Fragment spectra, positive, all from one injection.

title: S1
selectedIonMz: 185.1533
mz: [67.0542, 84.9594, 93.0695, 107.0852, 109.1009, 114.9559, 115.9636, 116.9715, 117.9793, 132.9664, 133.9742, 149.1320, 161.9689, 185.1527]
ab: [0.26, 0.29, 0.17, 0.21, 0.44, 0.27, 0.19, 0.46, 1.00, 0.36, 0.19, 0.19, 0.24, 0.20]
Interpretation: Best ion formula, uncertain: C11H21O2+. Much of the strong signal is not assigned to this ion. RT 7.9 min.

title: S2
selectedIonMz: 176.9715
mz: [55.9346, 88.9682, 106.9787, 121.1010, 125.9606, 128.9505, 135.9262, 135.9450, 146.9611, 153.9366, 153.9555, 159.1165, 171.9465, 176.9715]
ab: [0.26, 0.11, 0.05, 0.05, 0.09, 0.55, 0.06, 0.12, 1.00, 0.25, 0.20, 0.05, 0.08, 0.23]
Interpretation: Likely inorganic or metal-containing ion. Estimated probability 0.80. RT 7.9 min.

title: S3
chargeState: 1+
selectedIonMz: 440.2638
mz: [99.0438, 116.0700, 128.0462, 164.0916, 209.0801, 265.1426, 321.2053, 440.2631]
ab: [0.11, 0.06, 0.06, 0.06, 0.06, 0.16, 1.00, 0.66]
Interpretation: Best ion formula, uncertain: C22H35N5NaO3+. Another ion of the same compound would help confirm this. Estimated probability 0.62. RT 7.9 min.
Peak assignments: 99.0438 C5H7O2+; 116.0700 C5H10NO2+; 209.0801 C10H10N4Na+; 265.1426 C14H18N4Na+; 321.2053 C18H26N4Na+; 440.2631 precursor

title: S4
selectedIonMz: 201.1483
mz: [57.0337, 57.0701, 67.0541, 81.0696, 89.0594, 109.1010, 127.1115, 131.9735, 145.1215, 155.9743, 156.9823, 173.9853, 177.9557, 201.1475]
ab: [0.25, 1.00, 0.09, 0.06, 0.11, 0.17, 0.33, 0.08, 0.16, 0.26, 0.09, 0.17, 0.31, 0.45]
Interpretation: C11H21O3+; most likely C11H20O3 as [M+H]+. No structure assigned. This scan alone may not settle the call. Estimated probability 0.91. RT 7.9 min.
Peak assignments: 57.0337 C3H5O+; 57.0701 C4H9+; 67.0541 C5H7+; 81.0696 C6H9+; 109.1010 C8H13+ (loss of C3H8O3); 127.1115 C8H15O+ (loss of C3H6O2); 145.1215 C8H17O2+ (loss of C3H4O); 201.1475 precursor

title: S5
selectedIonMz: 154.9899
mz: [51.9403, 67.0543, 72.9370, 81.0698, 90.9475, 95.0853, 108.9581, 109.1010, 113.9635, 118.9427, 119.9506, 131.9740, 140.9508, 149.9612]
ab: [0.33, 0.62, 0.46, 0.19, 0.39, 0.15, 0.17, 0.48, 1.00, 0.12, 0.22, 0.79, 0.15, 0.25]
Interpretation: Probably not a sample metabolite as such: iron adduct ion, FeC4H7N2O+. Estimated probability 0.96. RT 7.9 min.

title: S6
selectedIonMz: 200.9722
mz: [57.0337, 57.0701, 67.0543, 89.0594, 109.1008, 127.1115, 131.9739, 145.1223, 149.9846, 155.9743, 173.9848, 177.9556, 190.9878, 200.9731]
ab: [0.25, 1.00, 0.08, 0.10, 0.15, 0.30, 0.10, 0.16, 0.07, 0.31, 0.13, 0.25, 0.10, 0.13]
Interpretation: Probably not a sample metabolite as such: iron adduct ion, FeC5H7NO4+. Estimated probability 0.96. RT 7.9 min.

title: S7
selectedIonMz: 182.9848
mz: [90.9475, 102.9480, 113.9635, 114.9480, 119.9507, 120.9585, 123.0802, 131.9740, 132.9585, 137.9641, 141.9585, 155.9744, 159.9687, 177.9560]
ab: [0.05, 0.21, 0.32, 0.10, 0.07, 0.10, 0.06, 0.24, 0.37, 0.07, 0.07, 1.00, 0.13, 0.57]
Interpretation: Likely inorganic or metal-containing ion. Estimated probability 0.80. RT 7.8 min.

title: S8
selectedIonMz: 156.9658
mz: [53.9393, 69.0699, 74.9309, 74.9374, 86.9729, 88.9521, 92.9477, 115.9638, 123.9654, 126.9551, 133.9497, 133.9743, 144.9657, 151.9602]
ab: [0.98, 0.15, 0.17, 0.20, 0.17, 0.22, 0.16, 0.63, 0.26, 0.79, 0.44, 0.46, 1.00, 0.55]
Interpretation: Likely inorganic or metal-containing ion. Estimated probability 0.80. RT 7.9 min.

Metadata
Method: laboratory 16
Run type: blank
Study: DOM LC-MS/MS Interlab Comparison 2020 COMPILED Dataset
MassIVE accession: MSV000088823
